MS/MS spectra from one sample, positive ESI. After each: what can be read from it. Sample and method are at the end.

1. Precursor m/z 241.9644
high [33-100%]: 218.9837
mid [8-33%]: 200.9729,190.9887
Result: Reads as inorganic or metal-containing ion. Confidence 0.80. Retention time: 36 s.

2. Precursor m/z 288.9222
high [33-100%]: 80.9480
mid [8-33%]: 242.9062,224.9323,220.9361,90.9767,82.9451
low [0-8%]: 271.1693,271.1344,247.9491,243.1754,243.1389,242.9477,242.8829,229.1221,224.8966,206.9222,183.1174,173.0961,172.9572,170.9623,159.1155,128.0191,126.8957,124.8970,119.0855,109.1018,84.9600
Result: Reads as inorganic or metal-containing ion. Confidence 0.80. Retention time: 38 s.

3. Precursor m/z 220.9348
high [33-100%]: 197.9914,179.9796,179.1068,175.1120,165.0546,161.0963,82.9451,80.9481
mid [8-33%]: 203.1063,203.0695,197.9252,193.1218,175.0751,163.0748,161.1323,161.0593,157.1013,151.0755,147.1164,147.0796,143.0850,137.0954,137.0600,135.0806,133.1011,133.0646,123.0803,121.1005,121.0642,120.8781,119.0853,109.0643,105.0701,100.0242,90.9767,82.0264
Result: Not annotated. Retention time: 38 s.

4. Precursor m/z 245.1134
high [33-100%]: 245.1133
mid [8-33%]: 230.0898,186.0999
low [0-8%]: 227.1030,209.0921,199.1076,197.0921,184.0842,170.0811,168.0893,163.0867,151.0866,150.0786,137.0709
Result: Likely Palythine, COC1=C(NCC(=O)O)CC(O)(CO)CC1=N (C10H16N2O5, [M+H]+). Confidence 0.79. Retention time: 40 s.
Possible structures for C10H16N2O5 [M+H]+ (probability): Palythine, COC1=C(NCC(=O)O)CC(O)(CO)CC1=N: 0.79; not listed: 0.21
Peaks: 245.1133 = C10H17N2O5+ precursor; 230.0898 = C9H14N2O5+•; 227.1030 = C10H15N2O4+ loss of H2O; 209.0921 = C10H13N2O3+ loss of 2 H2O; 199.1076 = C9H15N2O3+ loss of CH2O2; 197.0921 = C9H13N2O3+ loss of CH4O2; 151.0866 = C8H11N2O+ loss of C2H6O4; 137.0709 = C7H9N2O+

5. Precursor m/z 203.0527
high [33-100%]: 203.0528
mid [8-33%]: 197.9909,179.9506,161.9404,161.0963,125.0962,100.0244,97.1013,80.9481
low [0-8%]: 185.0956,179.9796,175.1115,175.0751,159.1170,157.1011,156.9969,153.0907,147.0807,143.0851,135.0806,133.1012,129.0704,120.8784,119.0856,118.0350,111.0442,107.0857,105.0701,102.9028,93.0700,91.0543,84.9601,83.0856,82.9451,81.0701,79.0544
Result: Best ion formula, uncertain: C6H12NaO6+. A better scan would help confirm this. Retention time: 40 s.

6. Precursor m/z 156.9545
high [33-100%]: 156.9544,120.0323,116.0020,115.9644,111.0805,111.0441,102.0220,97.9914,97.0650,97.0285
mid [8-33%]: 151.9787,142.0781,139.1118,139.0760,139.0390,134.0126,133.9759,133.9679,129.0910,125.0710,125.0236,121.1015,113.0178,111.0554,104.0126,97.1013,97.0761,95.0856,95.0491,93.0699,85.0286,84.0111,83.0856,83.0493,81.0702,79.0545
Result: Not annotated. Retention time: 42 s.

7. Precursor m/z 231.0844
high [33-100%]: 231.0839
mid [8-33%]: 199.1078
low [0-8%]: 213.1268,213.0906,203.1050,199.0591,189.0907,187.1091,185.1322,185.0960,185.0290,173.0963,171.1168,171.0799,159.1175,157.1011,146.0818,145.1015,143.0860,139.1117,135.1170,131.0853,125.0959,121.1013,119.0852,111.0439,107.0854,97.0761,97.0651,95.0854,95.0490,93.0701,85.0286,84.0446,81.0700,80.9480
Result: Best ion formula, uncertain: C8H16NaO6+. A better scan would help confirm this. Retention time: 43 s.

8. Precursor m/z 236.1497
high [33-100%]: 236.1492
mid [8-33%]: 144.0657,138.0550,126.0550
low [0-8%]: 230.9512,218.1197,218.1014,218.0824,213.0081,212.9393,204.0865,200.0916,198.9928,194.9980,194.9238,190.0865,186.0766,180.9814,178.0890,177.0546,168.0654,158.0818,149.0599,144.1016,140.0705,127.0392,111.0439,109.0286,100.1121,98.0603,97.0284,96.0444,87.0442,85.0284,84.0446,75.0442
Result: Fragments with one fitting formula: 144.1016 C7H14NO2+, 100.1121 C6H14N+, 87.0442 C4H7O2+, 75.0442 C3H7O2+. Retention time: 43 s.

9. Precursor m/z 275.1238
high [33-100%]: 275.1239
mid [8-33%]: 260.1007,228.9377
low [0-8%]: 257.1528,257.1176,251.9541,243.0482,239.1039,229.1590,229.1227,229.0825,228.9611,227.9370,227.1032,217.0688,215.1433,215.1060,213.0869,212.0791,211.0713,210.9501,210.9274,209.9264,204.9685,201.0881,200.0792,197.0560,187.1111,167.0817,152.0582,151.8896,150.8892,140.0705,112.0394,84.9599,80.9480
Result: C11H19N2O6+; most likely C11H18N2O6 as [M+H]+. No structure assigned. Retention time: 43 s.

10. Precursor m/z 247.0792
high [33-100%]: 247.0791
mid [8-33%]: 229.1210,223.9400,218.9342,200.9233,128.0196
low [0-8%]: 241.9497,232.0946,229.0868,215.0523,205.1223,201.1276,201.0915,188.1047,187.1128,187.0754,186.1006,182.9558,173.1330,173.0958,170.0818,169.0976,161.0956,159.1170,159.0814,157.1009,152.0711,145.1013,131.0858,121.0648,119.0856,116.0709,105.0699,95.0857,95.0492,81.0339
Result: Losses from the precursor: CH4O to 215.0523. Fragments with one fitting formula: 173.0958 C12H13O+, 170.0818 C8H12NO3+, 159.1170 C12H15+, 157.1009 C12H13+, 152.0711 C8H10NO2+, 145.1013 C11H13+, 131.0858 C10H11+, 121.0648 C8H9O+, 119.0856 C9H11+, 116.0709 C5H10NO2+, 105.0699 C8H9+, 95.0857 C7H11+, 95.0492 C6H7O+, 81.0339 C5H5O+. Retention time: 43 s.

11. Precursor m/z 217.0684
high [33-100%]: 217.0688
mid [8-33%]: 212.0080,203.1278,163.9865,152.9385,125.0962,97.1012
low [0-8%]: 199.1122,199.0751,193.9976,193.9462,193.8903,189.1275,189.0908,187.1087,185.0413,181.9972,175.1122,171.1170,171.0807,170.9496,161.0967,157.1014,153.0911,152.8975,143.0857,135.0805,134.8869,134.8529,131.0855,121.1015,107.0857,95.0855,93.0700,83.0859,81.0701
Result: Best ion formula, uncertain: C7H14NaO6+. A better scan would help confirm this. Retention time: 48 s.

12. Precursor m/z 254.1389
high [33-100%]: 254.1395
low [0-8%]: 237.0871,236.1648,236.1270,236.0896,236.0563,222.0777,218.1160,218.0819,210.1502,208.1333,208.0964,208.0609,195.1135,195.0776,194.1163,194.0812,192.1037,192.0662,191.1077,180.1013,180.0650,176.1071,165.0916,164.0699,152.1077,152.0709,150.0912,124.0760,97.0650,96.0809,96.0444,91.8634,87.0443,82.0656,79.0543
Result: Best ion formula, uncertain: C13H20NO4+. Retention time: 66 s.

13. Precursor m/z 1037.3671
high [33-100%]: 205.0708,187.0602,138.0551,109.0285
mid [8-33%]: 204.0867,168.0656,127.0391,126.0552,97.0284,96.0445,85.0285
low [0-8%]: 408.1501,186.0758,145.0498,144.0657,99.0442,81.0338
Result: Fragments with one fitting formula: 168.0656 C8H10NO3+, 145.0498 C6H9O4+, 138.0551 C7H8NO2+, 127.0391 C6H7O3+, 126.0552 C6H8NO2+, 109.0285 C6H5O2+, 99.0442 C5H7O2+, 97.0284 C5H5O2+, 96.0445 C5H6NO+, 85.0285 C4H5O2+, 81.0338 C5H5O+. Retention time: 66 s.

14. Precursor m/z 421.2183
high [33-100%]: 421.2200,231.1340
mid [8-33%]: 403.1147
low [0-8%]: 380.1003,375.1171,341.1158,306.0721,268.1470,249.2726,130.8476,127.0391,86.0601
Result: Formula candidates: C18H33N2O9+ 0.08. Fragments with one fitting formula: 127.0391 C6H7O3+, 86.0601 C4H8NO+. Retention time: 66 s.

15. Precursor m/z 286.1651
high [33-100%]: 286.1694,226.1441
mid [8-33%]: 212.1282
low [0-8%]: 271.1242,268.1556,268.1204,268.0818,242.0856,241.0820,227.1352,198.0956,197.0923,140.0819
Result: Formula candidates: C14H24NO5+ 0.86. Top candidate: [M+H]+ of C14H23NO5. Under C14H24NO5+: peaks explained: 226.1441 C12H20NO3+, 212.1282 C11H18NO3+. Losses from the precursor: C2H4O2 to 226.1441. Retention time: 76 s.

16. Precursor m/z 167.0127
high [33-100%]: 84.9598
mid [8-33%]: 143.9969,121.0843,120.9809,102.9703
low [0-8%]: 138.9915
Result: Reads as inorganic or metal-containing ion. Confidence 0.80. Retention time: 85 s.

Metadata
Source given for the study: environmental samples
Instrument: Q Exactive
Material: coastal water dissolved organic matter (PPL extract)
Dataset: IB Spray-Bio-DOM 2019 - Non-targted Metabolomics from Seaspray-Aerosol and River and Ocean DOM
